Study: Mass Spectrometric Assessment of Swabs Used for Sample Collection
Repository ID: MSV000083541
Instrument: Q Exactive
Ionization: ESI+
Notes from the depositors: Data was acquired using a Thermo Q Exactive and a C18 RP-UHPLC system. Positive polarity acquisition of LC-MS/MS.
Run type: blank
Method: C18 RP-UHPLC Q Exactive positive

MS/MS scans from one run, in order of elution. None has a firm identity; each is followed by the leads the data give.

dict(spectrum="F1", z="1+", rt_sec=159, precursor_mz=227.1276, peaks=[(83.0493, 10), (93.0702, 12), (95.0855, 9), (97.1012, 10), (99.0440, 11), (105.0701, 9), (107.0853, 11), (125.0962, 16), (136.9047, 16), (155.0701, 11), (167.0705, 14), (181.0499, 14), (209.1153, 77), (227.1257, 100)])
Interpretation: Neutral losses: C5H8O4 to 95.0855. Low-mass fragments fit 125.0962 C8H13O+, 107.0853 C8H11+, 105.0701 C8H9+, 99.0440 C5H7O2+, 97.1012 C7H13+, 95.0855 C7H11+, 93.0702 C7H9+, 83.0493 C5H7O+. Formula: undetermined. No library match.

dict(spectrum="F2", z="1+", rt_sec=159, precursor_mz=571.1993, peaks=[(53.9393, 2), (108.9353, 3), (175.0365, 6, "C8H8NaO3+"), (181.0493, 14, "C9H9O4+"), (357.1171, 4), (380.7275, 3), (504.2573, 3), (511.1801, 4, "C22H32NaO12+ loss of C2H4O2"), (561.8969, 4), (571.2010, 100, "precursor")])
Interpretation: Best ion formula, uncertain: C24H36NaO14+.

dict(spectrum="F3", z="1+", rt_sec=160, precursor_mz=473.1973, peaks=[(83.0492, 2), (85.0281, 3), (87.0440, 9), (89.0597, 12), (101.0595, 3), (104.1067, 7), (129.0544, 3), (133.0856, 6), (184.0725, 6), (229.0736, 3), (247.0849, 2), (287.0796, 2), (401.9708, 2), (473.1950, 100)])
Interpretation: Low-mass fragments fit 104.1067 C5H14NO+, 89.0597 C4H9O2+, 87.0440 C4H7O2+, 85.0281 C4H5O2+, 83.0492 C5H7O+. Formula: undetermined. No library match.

dict(spectrum="F4", z="1+", rt_sec=160, precursor_mz=337.1615, peaks=[(81.0702, 2, "C6H9+"), (83.0493, 17, "C5H7O+"), (99.0441, 3, "C5H7O2+"), (109.0645, 2, "C7H9O+"), (201.0917, 6, "C13H13O2+"), (209.0807, 3, "C11H13O4+"), (231.1021, 3, "C14H15O3+"), (279.1197, 5, "C13H20NaO5+ loss of C3H6O"), (290.0423, 2), (297.0402, 3), (305.0646, 3), (319.1173, 9), (319.1523, 3, "C16H24NaO5+ loss of H2O"), (337.1630, 100, "precursor")])
Interpretation: Best ion formula, uncertain: C16H26NaO6+.

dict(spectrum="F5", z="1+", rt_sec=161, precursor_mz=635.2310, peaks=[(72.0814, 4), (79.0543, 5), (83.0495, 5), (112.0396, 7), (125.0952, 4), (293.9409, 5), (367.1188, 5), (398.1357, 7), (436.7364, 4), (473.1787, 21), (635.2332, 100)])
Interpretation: Neutral losses: C6H10O5 to 473.1787. Low-mass fragments fit 112.0396 C5H6NO2+, 83.0495 C5H7O+, 79.0543 C6H7+, 72.0814 C4H10N+. Formula: undetermined. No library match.

dict(spectrum="F6", z="1+", rt_sec=162, precursor_mz=444.2805, peaks=[(83.0493, 35, "C5H7O+"), (87.0442, 25, "C4H7O2+"), (89.0598, 53, "C4H9O2+"), (101.0598, 100, "C5H9O2+"), (109.0651, 8, "C7H9O+"), (133.0860, 40, "C6H13O3+"), (177.1126, 12, "C8H17O4+"), (247.0263, 8), (327.2017, 13, "C14H31O8+")])
Interpretation: C19H42NO10+; most likely C19H38O10 as [M+NH4]+. No structure assigned.

dict(spectrum="F7", z="1+", rt_sec=162, precursor_mz=217.1435, peaks=[(55.0548, 63, "C4H7+"), (57.0340, 28, "C3H5O+"), (67.0546, 15, "C5H7+"), (69.0338, 5, "C4H5O+"), (69.0702, 16, "C5H9+"), (79.0545, 39, "C6H7+"), (81.0701, 19, "C6H9+"), (83.0493, 6, "C5H7O+"), (83.0857, 38, "C6H11+"), (97.1013, 100, "C7H13+"), (107.0856, 38, "C8H11+"), (125.0962, 51, "C8H13O+ loss of C3H8O3"), (143.1067, 7, "C8H15O2+ loss of C3H6O2"), (217.1436, 68, "precursor")])
Interpretation: Tentatively the lipid MG 8:0;O (C11H22O5, [M+H-H2O]+).

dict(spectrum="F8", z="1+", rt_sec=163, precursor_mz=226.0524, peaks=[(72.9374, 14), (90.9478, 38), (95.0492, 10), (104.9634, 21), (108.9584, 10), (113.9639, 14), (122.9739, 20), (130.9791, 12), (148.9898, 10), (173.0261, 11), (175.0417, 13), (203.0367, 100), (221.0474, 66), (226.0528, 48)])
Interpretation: Reads as iron adduct ion (FeC9H16NO2+).

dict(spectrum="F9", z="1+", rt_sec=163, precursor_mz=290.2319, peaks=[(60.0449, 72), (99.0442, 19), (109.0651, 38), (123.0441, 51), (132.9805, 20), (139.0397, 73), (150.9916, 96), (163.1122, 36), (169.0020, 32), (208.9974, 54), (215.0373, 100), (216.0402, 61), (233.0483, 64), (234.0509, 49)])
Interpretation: Low-mass fragments fit 60.0449 C2H6NO+. Formula: undetermined. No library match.

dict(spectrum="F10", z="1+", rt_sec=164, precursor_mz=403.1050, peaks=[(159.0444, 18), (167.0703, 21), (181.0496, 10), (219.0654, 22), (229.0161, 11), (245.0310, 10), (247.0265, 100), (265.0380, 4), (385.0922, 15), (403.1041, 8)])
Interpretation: Formula candidates: C20H20ClN2O5+ (score 0.25, explains 88%). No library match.

dict(spectrum="F11", z="1+", rt_sec=165, precursor_mz=504.3377, peaks=[(87.0442, 9, "C4H7O2+"), (89.0598, 100, "C4H9O2+"), (133.0861, 72, "C6H13O3+"), (177.1124, 22, "C8H17O4+"), (459.2807, 9, "C20H43O11+ loss of C2H7N")])
Interpretation: [M+NH4]+ of C22H46O11; best candidate, uncertain: CCOCCOCCOCCOCCOCCOCCOCCOCCOCCOCCO. Class: Organooxygen compounds.
Structure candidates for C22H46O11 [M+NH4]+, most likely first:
- CCOCCOCCOCCOCCOCCOCCOCCOCCOCCOCCO: 0.64
- OCCOCCOCCOCCOCCCCOCCOCCOCCOCCOCCO: 0.03
- other: 0.33

dict(spectrum="F12", z="1+", rt_sec=165, precursor_mz=277.0679, peaks=[(93.0700, 6, "C7H9+"), (95.0492, 6, "C6H7O+"), (95.0854, 9, "C7H11+"), (99.0441, 6, "C5H7O2+"), (109.0649, 9, "C7H9O+"), (129.0524, 85, "C4H10NaO3+"), (135.0805, 12, "C9H11O+"), (151.0393, 9, "C8H7O3+"), (191.1066, 13), (231.1184, 6), (249.0919, 28), (259.1127, 20), (259.1687, 6), (277.0686, 100, "precursor")])
Interpretation: [M+Na]+ of C12H14O6; best candidate, uncertain: 2-[2-(2-hydroxyethoxy)ethoxycarbonyl]benzoic acid, O=C(O)c1ccccc1C(=O)OCCOCCO. Class: Benzene and substituted derivatives. This scan alone may not settle the call.
Structure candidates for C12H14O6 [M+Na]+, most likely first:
- 2-[2-(2-hydroxyethoxy)ethoxycarbonyl]benzoic acid, O=C(O)c1ccccc1C(=O)OCCOCCO: 0.50
- other: 0.50

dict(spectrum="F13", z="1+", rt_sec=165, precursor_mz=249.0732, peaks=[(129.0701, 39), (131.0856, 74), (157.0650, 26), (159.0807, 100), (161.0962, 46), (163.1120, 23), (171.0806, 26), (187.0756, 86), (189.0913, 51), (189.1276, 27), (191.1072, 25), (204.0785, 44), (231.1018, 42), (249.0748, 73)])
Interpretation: Ion formula C11H14NaO5+; adduct and structure open. This ion alone may not settle the call.

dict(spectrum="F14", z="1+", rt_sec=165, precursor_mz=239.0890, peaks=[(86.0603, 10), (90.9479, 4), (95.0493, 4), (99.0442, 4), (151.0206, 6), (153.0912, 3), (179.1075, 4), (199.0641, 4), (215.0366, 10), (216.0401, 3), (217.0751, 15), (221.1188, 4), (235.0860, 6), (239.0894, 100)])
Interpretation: Ion formula C10H16NaO5+; adduct and structure open. This ion alone may not settle the call.

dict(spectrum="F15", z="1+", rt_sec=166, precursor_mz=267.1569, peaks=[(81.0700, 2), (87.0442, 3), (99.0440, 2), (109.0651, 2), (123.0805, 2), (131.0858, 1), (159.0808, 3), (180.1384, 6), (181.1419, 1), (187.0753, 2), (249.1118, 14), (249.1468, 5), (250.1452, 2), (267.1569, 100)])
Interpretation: Neutral losses: H2O to 249.1468. Low-mass fragments fit 99.0440 C5H7O2+, 87.0442 C4H7O2+, 81.0700 C6H9+. Formula: undetermined. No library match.

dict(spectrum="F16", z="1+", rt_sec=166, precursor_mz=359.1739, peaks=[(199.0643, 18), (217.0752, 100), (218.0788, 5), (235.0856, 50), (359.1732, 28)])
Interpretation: Likely metal adduct ion.

dict(spectrum="F17", z="1+", rt_sec=166, precursor_mz=337.1257, peaks=[(232.0710, 100, "C11H13NaO4+•"), (233.0746, 5), (305.0996, 21, "C14H18NaO6+ loss of CH4O"), (337.1257, 55, "precursor")])
Interpretation: C15H22NaO7+; most likely C15H22O7 as [M+Na]+. No structure assigned.
Structure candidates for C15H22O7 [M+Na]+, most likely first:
- COc1cc(C=CCO)cc(OC)c1OC(CO)C(O)CO (in silico): 0.18
- other: 0.82

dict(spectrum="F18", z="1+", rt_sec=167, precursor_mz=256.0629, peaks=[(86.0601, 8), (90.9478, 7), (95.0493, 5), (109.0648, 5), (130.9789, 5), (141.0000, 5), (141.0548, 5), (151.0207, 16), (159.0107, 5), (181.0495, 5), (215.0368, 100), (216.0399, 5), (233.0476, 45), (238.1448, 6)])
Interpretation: Reads as iron adduct ion (FeC10H18NO3+).

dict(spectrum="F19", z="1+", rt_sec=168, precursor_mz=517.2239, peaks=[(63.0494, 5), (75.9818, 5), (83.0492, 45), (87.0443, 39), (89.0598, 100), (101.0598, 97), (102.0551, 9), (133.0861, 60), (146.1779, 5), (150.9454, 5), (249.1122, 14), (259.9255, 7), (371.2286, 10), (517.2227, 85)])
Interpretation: Formula candidates: C19H37N2O14+ (score 0.78, explains 81%). If right, neutral C19H36N2O14, [M+H]+. If C19H37N2O14+: fragments: 371.2286 C16H35O9+, 249.1122 C14H17O4+, 133.0861 C6H13O3+, 102.0551 C4H8NO2+, 101.0598 C5H9O2+, 89.0598 C4H9O2+, 87.0443 C4H7O2+, 83.0492 C5H7O+. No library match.

dict(spectrum="F20", z="1+", rt_sec=169, precursor_mz=563.1370, peaks=[(83.0492, 5, "C5H7O+"), (87.0443, 23, "C4H7O2+"), (89.0600, 21, "C4H9O2+"), (133.0860, 8, "C6H13O3+"), (181.0502, 8, "C9H9O4+"), (204.0197, 3), (205.0481, 20, "C9H10NaO4+"), (220.0349, 6), (221.0426, 17, "C9H10NaO5+"), (365.0845, 62, "C15H18NaO9+"), (366.0867, 5), (563.1358, 100, "precursor")])
Interpretation: [M+Na]+ of C24H28O14; a weak lead is COc1cc(C(=O)OCC2OC(Oc3c(OC)cc(C(=O)O)cc3OC)C(O)C(O)C2O)cc(OC)c1O or something close to it. Class: Tannins.
Structure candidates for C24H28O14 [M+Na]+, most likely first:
- COc1cc(C(=O)OCC2OC(Oc3c(OC)cc(C(=O)O)cc3OC)C(O)C(O)C2O)cc(OC)c1O: 0.61
- COc1cc(C(=O)OCC2OC(OC(=O)c3cc(OC)c(O)c(OC)c3)C(O)C(O)C2O)cc(OC)c1O: 0.12
- other: 0.27

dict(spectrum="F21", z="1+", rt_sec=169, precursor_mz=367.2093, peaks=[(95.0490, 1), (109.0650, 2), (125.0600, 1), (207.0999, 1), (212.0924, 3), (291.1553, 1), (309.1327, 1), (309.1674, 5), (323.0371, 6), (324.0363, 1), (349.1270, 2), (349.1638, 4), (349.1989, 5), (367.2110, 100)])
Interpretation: Best ion formula, uncertain: C18H32NaO6+. This scan alone may not settle the call.

dict(spectrum="F22", z="1+", rt_sec=169, precursor_mz=474.2331, peaks=[(81.0702, 13, "C6H9+"), (84.0809, 5, "C5H10N+"), (87.0443, 7, "C4H7O2+"), (89.0600, 5, "C4H9O2+"), (99.0439, 7, "C5H7O2+"), (102.0913, 7, "C5H12NO+"), (123.1168, 34, "C9H15+"), (203.0556, 26, "C8H11O6+"), (216.1234, 5, "C10H18NO4+"), (260.1129, 100, "C11H18NO6+"), (301.1358, 5), (474.2328, 21, "precursor")])
Interpretation: Best ion formula, uncertain: C22H36NO10+.

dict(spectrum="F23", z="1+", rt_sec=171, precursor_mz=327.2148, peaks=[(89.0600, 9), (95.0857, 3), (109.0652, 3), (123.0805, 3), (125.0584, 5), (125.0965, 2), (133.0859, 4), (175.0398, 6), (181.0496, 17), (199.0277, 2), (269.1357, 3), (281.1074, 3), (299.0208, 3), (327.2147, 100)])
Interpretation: Low-mass fragments fit 133.0859 C6H13O3+, 125.0965 C8H13O+, 123.0805 C8H11O+, 109.0652 C7H9O+, 95.0857 C7H11+, 89.0600 C4H9O2+. Formula: undetermined. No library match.

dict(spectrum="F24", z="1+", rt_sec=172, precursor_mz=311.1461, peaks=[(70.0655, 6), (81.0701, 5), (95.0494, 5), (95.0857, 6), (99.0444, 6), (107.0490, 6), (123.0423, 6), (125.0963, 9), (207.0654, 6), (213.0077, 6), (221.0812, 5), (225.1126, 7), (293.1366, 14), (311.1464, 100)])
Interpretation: Neutral losses: H2O to 293.1366. Low-mass fragments fit 125.0963 C8H13O+, 99.0444 C5H7O2+, 95.0857 C7H11+, 95.0494 C6H7O+, 81.0701 C6H9+, 70.0655 C4H8N+. Formula: undetermined. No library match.

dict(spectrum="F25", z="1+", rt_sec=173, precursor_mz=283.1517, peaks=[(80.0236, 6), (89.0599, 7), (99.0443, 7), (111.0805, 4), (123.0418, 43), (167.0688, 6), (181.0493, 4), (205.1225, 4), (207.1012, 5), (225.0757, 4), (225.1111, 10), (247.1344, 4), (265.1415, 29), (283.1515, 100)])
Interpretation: Neutral losses: H2O to 265.1415. Low-mass fragments fit 111.0805 C7H11O+, 99.0443 C5H7O2+, 89.0599 C4H9O2+. Formula candidates: C13H24NaO5+ (score 0.37, explains 82%). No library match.

dict(spectrum="F26", z="1+", rt_sec=174, precursor_mz=487.2151, peaks=[(64.0810, 3), (83.0491, 3, "C5H7O+"), (89.0597, 6, "C4H9O2+"), (99.0441, 11, "C5H7O2+"), (101.0601, 6, "C5H9O2+"), (113.8928, 3), (181.0502, 4, "C9H9O4+"), (255.9120, 3), (269.7004, 3), (382.1287, 3), (487.2151, 100, "precursor")])
Interpretation: C21H36NaO11+; most likely C21H36O11 as [M+Na]+. No structure assigned. This scan alone may not settle the call.

dict(spectrum="F27", z="1+", rt_sec=174, precursor_mz=409.2198, peaks=[(95.0491, 2, "C6H7O+"), (99.0444, 1, "C5H7O2+"), (107.0857, 2, "C8H11+"), (124.1434, 1), (125.0591, 1, "C7H9O2+"), (135.0815, 1, "C9H11O+"), (167.0690, 2), (181.0506, 1, "C9H9O4+"), (247.1329, 1), (344.1375, 1), (351.1776, 4, "C17H28NaO6+ loss of C3H6O"), (356.7528, 1), (391.2113, 16, "C20H32NaO6+ loss of H2O"), (409.2210, 100, "precursor")])
Interpretation: Best ion formula, uncertain: C20H34NaO7+.

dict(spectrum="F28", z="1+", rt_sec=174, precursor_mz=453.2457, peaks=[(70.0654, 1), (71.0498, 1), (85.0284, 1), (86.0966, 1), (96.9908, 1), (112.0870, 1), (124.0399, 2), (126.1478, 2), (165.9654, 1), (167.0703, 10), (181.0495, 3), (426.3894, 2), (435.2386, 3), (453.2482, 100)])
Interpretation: Low-mass fragments fit 124.0399 C6H6NO2+, 112.0870 C5H10N3+, 86.0966 C5H12N+, 85.0284 C4H5O2+, 71.0498 C4H7O+, 70.0654 C4H8N+. Formula: undetermined. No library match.

dict(spectrum="F29", z="1+", rt_sec=174, precursor_mz=445.1469, peaks=[(59.0497, 68, "C3H7O+"), (85.0290, 7, "C4H5O2+"), (87.0442, 24, "C4H7O2+"), (89.0598, 100, "C4H9O2+"), (103.0756, 100, "C5H11O2+"), (133.0862, 40, "C6H13O3+"), (147.1020, 22, "C7H15O3+"), (151.1514, 6), (167.0714, 7, "C9H11O3+"), (177.1125, 12, "C8H17O4+"), (241.0527, 28), (283.0640, 9), (314.2865, 6), (445.1472, 67, "precursor")])
Interpretation: C21H26NaO9+; most likely C21H26O9 as [M+Na]+. No structure assigned.
